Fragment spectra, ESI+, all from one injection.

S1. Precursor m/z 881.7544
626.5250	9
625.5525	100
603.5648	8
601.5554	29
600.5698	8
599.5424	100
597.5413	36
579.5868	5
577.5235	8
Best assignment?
The ion is C55H102NaO6+. A better scan would help confirm this. Elutes at 28.4 min.

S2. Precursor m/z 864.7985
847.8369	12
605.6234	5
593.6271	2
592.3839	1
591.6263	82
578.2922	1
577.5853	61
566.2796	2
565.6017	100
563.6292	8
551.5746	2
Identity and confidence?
The ion is C54H106NO6+. A better scan would help confirm this. Elutes at 28.4 min.

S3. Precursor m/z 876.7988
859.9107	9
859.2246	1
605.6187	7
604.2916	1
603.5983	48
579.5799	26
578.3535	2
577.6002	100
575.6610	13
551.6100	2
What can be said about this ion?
Tentative composition C55H106NO6+. A better scan would help confirm this. Elutes at 28.5 min.

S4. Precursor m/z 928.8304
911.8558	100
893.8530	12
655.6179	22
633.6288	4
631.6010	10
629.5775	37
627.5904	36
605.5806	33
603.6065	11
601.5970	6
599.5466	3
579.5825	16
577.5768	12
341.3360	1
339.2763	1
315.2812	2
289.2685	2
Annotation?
Tentative composition C59H110NO6+. Much of the strong signal is not assigned to this ion. Elutes at 28.5 min.

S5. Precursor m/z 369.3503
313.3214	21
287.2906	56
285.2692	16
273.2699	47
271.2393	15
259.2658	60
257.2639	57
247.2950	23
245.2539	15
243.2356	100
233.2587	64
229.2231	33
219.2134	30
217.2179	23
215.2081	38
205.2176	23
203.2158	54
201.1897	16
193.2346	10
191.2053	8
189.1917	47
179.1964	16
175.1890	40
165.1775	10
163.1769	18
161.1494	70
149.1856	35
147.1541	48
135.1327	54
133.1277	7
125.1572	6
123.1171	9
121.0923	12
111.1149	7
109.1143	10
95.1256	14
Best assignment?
The ion is C27H45+. A better scan would help confirm this. Much of the strong signal is not assigned to this ion. Elutes at 28.5 min.

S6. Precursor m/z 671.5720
671.5737	82	precursor
370.3546	3
369.3513	15	C27H45+
304.2326	13
303.2293	100	C18H32NaO2+
259.2422	1
257.2266	1
247.2418	1
243.2106	2
215.1790	1
203.1795	1
201.1637	1
189.1636	1
175.1481	3
161.1324	5	C12H17+
149.1324	3
147.1168	5	C11H15+
135.1167	3
123.1167	1
121.1012	1
111.1166	1
109.1009	2
95.0853	2
Annotation?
A weak lead: CE 18:2, C45H76O2, [M+Na]+. Elutes at 28.5 min.

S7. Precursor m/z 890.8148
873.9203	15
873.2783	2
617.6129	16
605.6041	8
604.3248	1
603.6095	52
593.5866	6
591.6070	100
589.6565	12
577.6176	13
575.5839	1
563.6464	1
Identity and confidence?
Tentative composition C56H108NO6+. Elutes at 28.6 min.

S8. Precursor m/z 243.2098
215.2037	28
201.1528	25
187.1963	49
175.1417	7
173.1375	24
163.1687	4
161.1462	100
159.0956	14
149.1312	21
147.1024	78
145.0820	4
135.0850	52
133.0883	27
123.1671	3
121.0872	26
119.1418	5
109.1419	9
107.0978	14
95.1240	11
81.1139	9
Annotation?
The ion is C18H27+. A better scan would help confirm this. Much of the strong signal is not assigned to this ion. Elutes at 28.6 min.

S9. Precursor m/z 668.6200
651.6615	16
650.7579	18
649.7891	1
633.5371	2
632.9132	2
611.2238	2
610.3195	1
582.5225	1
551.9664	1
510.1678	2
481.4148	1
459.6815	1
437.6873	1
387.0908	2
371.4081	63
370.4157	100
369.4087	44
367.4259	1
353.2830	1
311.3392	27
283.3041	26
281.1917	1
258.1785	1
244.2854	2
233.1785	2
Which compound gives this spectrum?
Tentative composition C41H82NO5+. A better scan would help confirm this. Elutes at 28.7 min.

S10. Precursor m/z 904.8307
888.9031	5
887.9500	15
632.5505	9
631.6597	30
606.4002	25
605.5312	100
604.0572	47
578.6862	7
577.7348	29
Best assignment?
Tentative composition C57H110NO6+. Much of the strong signal is not assigned to this ion. Elutes at 28.7 min.

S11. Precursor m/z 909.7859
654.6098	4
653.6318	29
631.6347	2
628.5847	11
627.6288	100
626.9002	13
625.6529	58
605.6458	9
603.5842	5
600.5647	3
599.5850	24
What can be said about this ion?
The ion is C57H106NaO6+. A better scan would help confirm this. Elutes at 28.8 min.

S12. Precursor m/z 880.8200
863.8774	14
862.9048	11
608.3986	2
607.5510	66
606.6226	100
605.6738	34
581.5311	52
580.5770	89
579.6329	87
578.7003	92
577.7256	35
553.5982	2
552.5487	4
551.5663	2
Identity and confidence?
Tentative composition C55H108NO6+. The selected precursor is its M+2 isotope peak. Elutes at 28.8 min.

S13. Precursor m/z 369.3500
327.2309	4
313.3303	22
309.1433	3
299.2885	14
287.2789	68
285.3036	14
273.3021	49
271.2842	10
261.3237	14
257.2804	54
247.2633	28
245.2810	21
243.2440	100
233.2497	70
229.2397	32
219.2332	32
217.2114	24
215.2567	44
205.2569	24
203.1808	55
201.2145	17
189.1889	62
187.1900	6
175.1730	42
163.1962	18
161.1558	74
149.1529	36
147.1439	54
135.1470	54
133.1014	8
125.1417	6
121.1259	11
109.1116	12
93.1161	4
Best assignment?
Tentative composition C27H45+. A better scan would help confirm this. Much of the strong signal is not assigned to this ion. Elutes at 28.8 min.

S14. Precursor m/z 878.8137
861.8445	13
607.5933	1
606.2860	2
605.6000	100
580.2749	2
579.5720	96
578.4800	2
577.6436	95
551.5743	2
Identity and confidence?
Tentative composition C55H108NO6+. A better scan would help confirm this. Elutes at 28.9 min.

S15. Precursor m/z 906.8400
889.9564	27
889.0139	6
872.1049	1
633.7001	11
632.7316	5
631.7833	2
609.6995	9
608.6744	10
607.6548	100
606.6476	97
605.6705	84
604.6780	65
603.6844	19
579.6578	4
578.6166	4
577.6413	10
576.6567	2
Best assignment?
Tentative composition C57H110NO6+. The selected precursor is its M+2 isotope peak. Elutes at 28.9 min.

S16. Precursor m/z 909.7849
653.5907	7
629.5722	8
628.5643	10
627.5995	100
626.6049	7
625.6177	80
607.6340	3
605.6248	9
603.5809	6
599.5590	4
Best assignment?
The ion is C57H106NaO6+. A better scan would help confirm this. Elutes at 28.9 min.

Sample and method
Instrument: LTQ Velos ETD
Study design: Plasma lipidomics (LC-MS/MS) and metabolomics of patients with undiagnosed diseases and their family members, compared with a reference population of healthy individuals. Runs include blanks and NIST plasma and pooled QC samples across batches.
Method: LC-MS/MS lipidomics, positive mode
Run type: pooled QC
Dataset: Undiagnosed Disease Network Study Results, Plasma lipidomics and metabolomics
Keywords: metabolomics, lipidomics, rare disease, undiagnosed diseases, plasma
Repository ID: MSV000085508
